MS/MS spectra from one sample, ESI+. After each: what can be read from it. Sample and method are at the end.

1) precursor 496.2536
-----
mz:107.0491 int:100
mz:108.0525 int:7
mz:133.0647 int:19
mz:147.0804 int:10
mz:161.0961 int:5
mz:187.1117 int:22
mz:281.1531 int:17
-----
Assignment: [M+NH4]+ of C25H34O9; a weak lead is OCC1OC(OC(CCc2ccc(O)cc2)CC(O)CCc2ccc(O)cc2)C(O)C(O)C1O or something close to it. Observed at 2.3 min.
Peak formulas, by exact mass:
- 187.1117 = C13H15O+
- 161.0961 = C11H13O+
- 147.0804 = C10H11O+
- 133.0647 = C9H9O+
- 107.0491 = C7H7O+
Candidates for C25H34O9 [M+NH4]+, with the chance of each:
- OCC1OC(OC(CCc2ccc(O)cc2)CC(O)CCc2ccc(O)cc2)C(O)C(O)C1O 0.52
- OCC1OC(OC(CCc2ccc(O)cc2)C(O)CCCc2ccc(O)cc2)C(O)C(O)C1O 0.06
- none of these 0.42

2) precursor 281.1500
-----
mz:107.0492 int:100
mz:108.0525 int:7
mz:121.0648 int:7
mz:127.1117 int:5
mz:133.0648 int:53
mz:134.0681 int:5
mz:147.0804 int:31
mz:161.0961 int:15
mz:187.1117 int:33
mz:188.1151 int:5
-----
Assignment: Candidate ion formulas, none certain: C14H21N2O4+, score 0.21. Observed at 2.3 min.

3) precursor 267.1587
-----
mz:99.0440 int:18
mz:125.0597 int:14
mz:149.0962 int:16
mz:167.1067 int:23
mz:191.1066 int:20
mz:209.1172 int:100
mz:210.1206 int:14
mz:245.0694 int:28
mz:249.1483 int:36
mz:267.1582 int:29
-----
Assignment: Likely formula C15H22O4 ([M+H]+, ion C15H23O4+). Observed at 2.3 min.
Peak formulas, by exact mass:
- 267.1582 = C15H23O4+ (precursor)
- 249.1483 = C15H21O3+ loss of H2O
- 209.1172 = C12H17O3+ loss of C3H6O
- 191.1066 = C12H15O2+ loss of C3H8O2
- 167.1067 = C10H15O2+
- 149.0962 = C10H13O+
- 125.0597 = C7H9O2+
- 99.0440 = C5H7O2+

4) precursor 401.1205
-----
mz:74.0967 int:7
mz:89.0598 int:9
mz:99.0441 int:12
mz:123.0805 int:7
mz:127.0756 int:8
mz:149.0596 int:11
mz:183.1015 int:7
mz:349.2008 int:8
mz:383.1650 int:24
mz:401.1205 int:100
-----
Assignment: Likely formula C19H22O8 ([M+Na]+, ion C19H22NaO8+). A better scan would help confirm this. Observed at 2.3 min.
Peak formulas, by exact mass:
- 401.1205 = C19H22NaO8+ (precursor)
- 183.1015 = C10H15O3+
- 149.0596 = C9H9O2+
- 127.0756 = C7H11O2+
- 123.0805 = C8H11O+
- 99.0441 = C5H7O2+
- 89.0598 = C4H9O2+

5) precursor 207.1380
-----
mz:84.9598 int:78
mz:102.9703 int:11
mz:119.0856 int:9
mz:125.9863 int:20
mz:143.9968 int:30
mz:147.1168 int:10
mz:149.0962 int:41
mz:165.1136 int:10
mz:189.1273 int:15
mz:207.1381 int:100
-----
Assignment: Likely formula C13H18O2 ([M+H]+, ion C13H19O2+). Observed at 2.4 min.

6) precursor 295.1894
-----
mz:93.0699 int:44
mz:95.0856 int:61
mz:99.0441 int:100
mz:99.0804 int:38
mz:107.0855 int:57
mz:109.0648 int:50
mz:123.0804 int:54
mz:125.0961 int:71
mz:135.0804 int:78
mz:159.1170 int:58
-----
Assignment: Likely formula C17H26O4 ([M+H]+, ion C17H27O4+). Observed at 2.4 min.
Peak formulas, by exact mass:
- 159.1170 = C12H15+
- 135.0804 = C9H11O+
- 125.0961 = C8H13O+
- 123.0804 = C8H11O+
- 109.0648 = C7H9O+
- 107.0855 = C8H11+
- 99.0804 = C6H11O+
- 99.0441 = C5H7O2+
- 95.0856 = C7H11+
- 93.0699 = C7H9+

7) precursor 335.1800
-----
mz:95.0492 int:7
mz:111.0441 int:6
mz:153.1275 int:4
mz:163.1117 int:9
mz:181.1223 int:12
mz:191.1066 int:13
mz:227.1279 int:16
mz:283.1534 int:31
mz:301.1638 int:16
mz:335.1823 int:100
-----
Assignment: Tentative composition C17H28NaO5+. A better scan would help confirm this. Observed at 2.4 min.
Peak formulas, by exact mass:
- 335.1823 = C17H28NaO5+ (precursor)
- 227.1279 = C12H19O4+
- 191.1066 = C12H15O2+
- 181.1223 = C11H17O2+
- 163.1117 = C11H15O+
- 153.1275 = C10H17O+
- 111.0441 = C6H7O2+
- 95.0492 = C6H7O+

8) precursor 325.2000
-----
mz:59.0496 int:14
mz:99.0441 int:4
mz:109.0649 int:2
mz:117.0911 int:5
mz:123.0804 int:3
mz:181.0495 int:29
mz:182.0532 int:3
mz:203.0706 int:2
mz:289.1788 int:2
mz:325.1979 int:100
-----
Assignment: Candidate ion formulas, none certain: C18H29O5+, score 0.83. If C18H29O5+: assigned ions: 289.1788 C18H25O3+, 181.0495 C9H9O4+, 123.0804 C8H11O+, 117.0911 C6H13O2+, 109.0649 C7H9O+, 99.0441 C5H7O2+, 59.0496 C3H7O+. Observed at 2.4 min.

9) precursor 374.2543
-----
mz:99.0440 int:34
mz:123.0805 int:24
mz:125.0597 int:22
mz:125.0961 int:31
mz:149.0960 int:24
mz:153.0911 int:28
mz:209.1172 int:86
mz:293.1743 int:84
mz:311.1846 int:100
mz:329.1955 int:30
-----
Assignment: Likely formula C19H32O6 ([M+NH4]+, ion C19H36NO6+). Observed at 2.4 min.
Peak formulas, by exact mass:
- 329.1955 = C17H29O6+ loss of C2H7N
- 311.1846 = C17H27O5+ loss of C2H9NO
- 293.1743 = C17H25O4+ loss of C2H11NO2
- 153.0911 = C9H13O2+
- 149.0960 = C10H13O+
- 125.0961 = C8H13O+
- 125.0597 = C7H9O2+
- 123.0805 = C8H11O+
- 99.0440 = C5H7O2+

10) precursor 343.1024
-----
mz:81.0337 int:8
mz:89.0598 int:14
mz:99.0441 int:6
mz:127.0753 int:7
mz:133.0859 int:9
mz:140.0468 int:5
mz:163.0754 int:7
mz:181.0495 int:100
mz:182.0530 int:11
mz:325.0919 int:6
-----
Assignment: [M+H-H2O]+ of C15H20O10; a weak lead is COc1cc(C(=O)OCC2OC(O)C(O)C(O)C2O)cc(OC)c1O or something close to it. Observed at 2.4 min.
Peak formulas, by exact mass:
- 325.0919 = C15H17O8+ loss of H2O
- 181.0495 = C9H9O4+
- 163.0754 = C10H11O2+
- 133.0859 = C6H13O3+
- 127.0753 = C7H11O2+
- 99.0441 = C5H7O2+
- 89.0598 = C4H9O2+
- 81.0337 = C5H5O+
Candidates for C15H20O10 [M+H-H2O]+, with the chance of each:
- COc1cc(C(=O)OCC2OC(O)C(O)C(O)C2O)cc(OC)c1O 0.38
- Benzoic acid + 1O, 2MeO, O-Hex, COc1cc(C(=O)OC2OC(CO)C(O)C(O)C2O)cc(OC)c1O 0.09
- none of these 0.53

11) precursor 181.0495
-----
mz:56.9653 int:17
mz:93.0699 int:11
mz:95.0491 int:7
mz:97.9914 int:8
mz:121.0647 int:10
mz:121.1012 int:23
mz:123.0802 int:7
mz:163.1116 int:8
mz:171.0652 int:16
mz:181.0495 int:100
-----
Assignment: The ion is C9H9O4+. Observed at 2.4 min.

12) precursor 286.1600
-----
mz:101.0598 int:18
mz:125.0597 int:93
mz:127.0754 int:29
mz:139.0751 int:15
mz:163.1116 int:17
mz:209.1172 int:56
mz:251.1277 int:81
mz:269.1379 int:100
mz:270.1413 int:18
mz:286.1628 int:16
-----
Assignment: No annotation. Observed at 2.4 min.

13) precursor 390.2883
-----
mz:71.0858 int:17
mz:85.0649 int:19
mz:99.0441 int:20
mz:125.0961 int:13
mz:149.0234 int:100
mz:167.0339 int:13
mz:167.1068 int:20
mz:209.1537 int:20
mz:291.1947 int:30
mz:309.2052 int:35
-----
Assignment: Small ions: 71.0858 C5H11+. Observed at 2.4 min.

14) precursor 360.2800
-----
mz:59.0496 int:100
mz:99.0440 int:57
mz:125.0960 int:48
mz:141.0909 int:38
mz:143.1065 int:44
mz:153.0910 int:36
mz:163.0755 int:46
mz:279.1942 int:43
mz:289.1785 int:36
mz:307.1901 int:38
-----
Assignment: Small ions: 59.0496 C3H7O+. Observed at 2.4 min.

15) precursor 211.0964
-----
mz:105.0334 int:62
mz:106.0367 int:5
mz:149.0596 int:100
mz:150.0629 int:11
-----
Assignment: [M+H]+ of C11H14O4; a weak lead is 2-(2-Hydroxyethoxy)ethyl benzoate, O=C(OCCOCCO)c1ccccc1 or something close to it. Class: Benzene and substituted derivatives. Observed at 2.4 min.
Peak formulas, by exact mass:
- 149.0596 = C9H9O2+ loss of C2H6O2
- 105.0334 = C7H5O+
Candidates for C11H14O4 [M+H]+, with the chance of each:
- 2-(2-Hydroxyethoxy)ethyl benzoate, O=C(OCCOCCO)c1ccccc1 0.22
- none of these 0.78

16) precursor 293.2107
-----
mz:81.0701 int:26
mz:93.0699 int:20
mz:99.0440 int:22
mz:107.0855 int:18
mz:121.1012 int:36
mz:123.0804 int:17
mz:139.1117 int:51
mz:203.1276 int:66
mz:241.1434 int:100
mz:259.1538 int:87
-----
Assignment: The ion is C18H29O3+. Observed at 2.4 min.
Peak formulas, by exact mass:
- 139.1117 = C9H15O+
- 123.0804 = C8H11O+
- 121.1012 = C9H13+
- 107.0855 = C8H11+
- 99.0440 = C5H7O2+
- 93.0699 = C7H9+
- 81.0701 = C6H9+

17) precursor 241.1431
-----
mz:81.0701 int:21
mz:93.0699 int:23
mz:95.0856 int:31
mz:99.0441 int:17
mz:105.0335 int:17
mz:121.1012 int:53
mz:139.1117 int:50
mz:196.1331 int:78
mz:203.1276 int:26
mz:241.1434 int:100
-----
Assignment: Tentative composition C13H21O4+. Observed at 2.5 min.
Peak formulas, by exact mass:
- 241.1434 = C13H21O4+ (precursor)
- 203.1276 = C10H19O4+ loss of C3H2
- 139.1117 = C9H15O+
- 121.1012 = C9H13+
- 105.0335 = C7H5O+
- 99.0441 = C5H7O2+
- 95.0856 = C7H11+
- 93.0699 = C7H9+
- 81.0701 = C6H9+
Candidates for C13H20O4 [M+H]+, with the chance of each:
- bis(prop-2-enyl) heptanedioate, C=CCOC(=O)CCCCCC(=O)OCC=C 0.04
- C#CCOC(=O)CCCCCCCCC(=O)O (in silico) 0.03
- 9-acetyloxynona-2,7-dienyl acetate, CC(=O)OCC=CCCCC=CCOC(C)=O 0.03
- none of these 0.90

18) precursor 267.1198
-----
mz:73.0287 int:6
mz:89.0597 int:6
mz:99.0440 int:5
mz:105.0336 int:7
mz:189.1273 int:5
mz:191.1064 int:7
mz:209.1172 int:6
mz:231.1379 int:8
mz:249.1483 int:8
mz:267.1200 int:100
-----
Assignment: Tentative composition C12H20NaO5+. Observed at 2.5 min.
Peak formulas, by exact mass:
- 267.1200 = C12H20NaO5+ (precursor)
- 209.1172 = C12H17O3+ loss of H3NaO2
- 191.1064 = C12H15O2+ loss of H5NaO3
- 105.0336 = C7H5O+
- 99.0440 = C5H7O2+
- 89.0597 = C4H9O2+
- 73.0287 = C3H5O2+

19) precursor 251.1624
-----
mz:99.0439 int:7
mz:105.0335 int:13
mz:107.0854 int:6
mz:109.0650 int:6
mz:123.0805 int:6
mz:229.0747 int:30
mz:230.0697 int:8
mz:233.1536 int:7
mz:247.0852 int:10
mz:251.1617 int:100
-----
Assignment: Tentative composition C13H24NaO3+. Observed at 2.5 min.

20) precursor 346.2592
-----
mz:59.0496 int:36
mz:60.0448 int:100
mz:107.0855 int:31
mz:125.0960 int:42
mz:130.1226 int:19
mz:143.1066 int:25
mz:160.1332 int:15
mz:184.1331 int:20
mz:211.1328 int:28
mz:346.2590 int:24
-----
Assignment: Tentative composition C18H36NO5+. A better scan would help confirm this. Observed at 2.5 min.
Peak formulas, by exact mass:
- 346.2590 = C18H36NO5+ (precursor)
- 184.1331 = C10H18NO2+
- 160.1332 = C8H18NO2+
- 143.1066 = C8H15O2+
- 125.0960 = C8H13O+
- 107.0855 = C8H11+
- 59.0496 = C3H7O+

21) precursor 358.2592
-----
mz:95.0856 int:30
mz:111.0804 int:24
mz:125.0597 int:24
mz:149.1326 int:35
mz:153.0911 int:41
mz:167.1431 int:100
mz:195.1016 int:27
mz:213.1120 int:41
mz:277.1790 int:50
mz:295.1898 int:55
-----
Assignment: Likely formula C19H32O5 ([M+NH4]+, ion C19H36NO5+). Observed at 2.5 min.
Peak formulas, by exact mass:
- 295.1898 = C17H27O4+ loss of C2H9NO
- 277.1790 = C17H25O3+ loss of C2H11NO2
- 213.1120 = C11H17O4+
- 195.1016 = C11H15O3+
- 167.1431 = C11H19O+
- 153.0911 = C9H13O2+
- 149.1326 = C11H17+
- 125.0597 = C7H9O2+
- 111.0804 = C7H11O+
- 95.0856 = C7H11+

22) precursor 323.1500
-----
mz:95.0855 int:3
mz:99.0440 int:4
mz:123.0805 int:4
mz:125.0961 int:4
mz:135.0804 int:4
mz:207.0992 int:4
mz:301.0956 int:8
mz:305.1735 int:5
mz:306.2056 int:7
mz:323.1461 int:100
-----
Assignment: Small ions: 95.0855 C7H11+. Observed at 2.5 min.

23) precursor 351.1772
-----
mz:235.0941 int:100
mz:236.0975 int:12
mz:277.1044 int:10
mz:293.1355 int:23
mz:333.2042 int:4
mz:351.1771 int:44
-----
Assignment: Likely formula C17H28O6 ([M+Na]+, ion C17H28NaO6+). Observed at 2.5 min.
Peak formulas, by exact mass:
- 351.1771 = C17H28NaO6+ (precursor)
- 293.1355 = C14H22NaO5+ loss of C3H6O
- 277.1044 = C13H18NaO5+ loss of C4H10O
- 235.0941 = C11H16NaO4+

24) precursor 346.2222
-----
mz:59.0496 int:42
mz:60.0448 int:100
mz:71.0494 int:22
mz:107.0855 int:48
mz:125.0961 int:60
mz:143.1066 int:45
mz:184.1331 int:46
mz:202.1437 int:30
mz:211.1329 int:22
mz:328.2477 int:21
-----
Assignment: The ion is C17H32NO6+. A better scan would help confirm this. Observed at 2.5 min.
Peak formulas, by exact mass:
- 211.1329 = C12H19O3+
- 202.1437 = C10H20NO3+
- 184.1331 = C10H18NO2+
- 143.1066 = C8H15O2+
- 125.0961 = C8H13O+
- 107.0855 = C8H11+
- 71.0494 = C4H7O+
- 59.0496 = C3H7O+

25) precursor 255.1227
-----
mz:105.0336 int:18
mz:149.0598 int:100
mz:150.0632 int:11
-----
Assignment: [M+H]+ of C13H18O5, probably 2-[2-(2-hydroxyethoxy)ethoxy]ethyl benzoate, O=C(OCCOCCOCCO)c1ccccc1. Class: Benzene and substituted derivatives. Observed at 2.5 min.
Peak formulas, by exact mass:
- 149.0598 = C9H9O2+ (*CCOC(=O)c1ccccc1)
- 105.0336 = C7H5O+ benzoyl
Candidates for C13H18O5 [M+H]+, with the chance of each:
- 2-[2-(2-hydroxyethoxy)ethoxy]ethyl benzoate, O=C(OCCOCCOCCO)c1ccccc1 0.79
- none of these 0.21

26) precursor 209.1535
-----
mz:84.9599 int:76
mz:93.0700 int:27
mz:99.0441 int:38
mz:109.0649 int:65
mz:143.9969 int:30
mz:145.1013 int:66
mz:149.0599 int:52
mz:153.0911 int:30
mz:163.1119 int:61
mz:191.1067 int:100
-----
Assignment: The ion is C13H21O2+. Observed at 2.5 min.
Peak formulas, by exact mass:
- 163.1119 = C11H15O+ loss of C2H6O
- 153.0911 = C9H13O2+ loss of C4H8
- 145.1013 = C11H13+ loss of C2H8O2
- 109.0649 = C7H9O+
- 99.0441 = C5H7O2+
- 93.0700 = C7H9+

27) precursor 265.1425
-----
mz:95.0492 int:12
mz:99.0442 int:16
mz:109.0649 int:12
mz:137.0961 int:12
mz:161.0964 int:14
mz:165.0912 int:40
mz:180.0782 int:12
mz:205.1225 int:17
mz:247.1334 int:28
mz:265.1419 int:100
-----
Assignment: The ion is C15H21O4+. A better scan would help confirm this. Observed at 2.6 min.
Peak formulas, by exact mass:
- 265.1419 = C15H21O4+ (precursor)
- 247.1334 = C15H19O3+ loss of H2O
- 205.1225 = C13H17O2+ loss of C2H4O2
- 180.0782 = C10H12O3+•
- 165.0912 = C10H13O2+
- 161.0964 = C11H13O+
- 137.0961 = C9H13O+
- 109.0649 = C7H9O+
- 99.0442 = C5H7O2+
- 95.0492 = C6H7O+

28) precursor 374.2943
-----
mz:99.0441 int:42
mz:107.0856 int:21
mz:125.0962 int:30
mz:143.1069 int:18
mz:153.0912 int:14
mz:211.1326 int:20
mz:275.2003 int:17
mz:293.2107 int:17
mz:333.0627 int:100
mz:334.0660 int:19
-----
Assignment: Small ions: 107.0856 C8H11+. Observed at 2.6 min.

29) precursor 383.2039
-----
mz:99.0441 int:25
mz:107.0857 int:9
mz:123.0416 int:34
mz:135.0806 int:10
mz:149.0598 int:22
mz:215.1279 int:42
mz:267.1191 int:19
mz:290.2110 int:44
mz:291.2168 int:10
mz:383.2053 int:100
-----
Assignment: Tentative composition C20H31O7+. A better scan would help confirm this. Observed at 2.6 min.
Peak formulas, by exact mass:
- 383.2053 = C20H31O7+ (precursor)
- 215.1279 = C11H19O4+
- 149.0598 = C9H9O2+
- 135.0806 = C9H11O+
- 107.0857 = C8H11+
- 99.0441 = C5H7O2+

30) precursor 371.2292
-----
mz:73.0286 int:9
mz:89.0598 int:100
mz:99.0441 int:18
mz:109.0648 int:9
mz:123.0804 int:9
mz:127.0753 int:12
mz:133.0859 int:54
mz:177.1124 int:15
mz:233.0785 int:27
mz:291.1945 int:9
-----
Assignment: [M+H]+ of C16H34O9; probably Octaethylene glycol, OCCOCCOCCOCCOCCOCCOCCOCCO or a near isomer. Observed at 2.6 min.
Peak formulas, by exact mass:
- 177.1124 = C8H17O4+
- 133.0859 = C6H13O3+
- 127.0753 = C7H11O2+
- 123.0804 = C8H11O+
- 109.0648 = C7H9O+
- 99.0441 = C5H7O2+
- 89.0598 = C4H9O2+
- 73.0286 = C3H5O2+
Candidates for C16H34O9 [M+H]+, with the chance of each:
- Octaethylene glycol, OCCOCCOCCOCCOCCOCCOCCOCCO 0.48
- none of these 0.52

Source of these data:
Organism or sample type: Homo sapiens
Instrument: Q Exactive
Method: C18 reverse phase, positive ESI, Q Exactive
Extract: ethanol-water (9:1)
Time: day 3
Material: feces
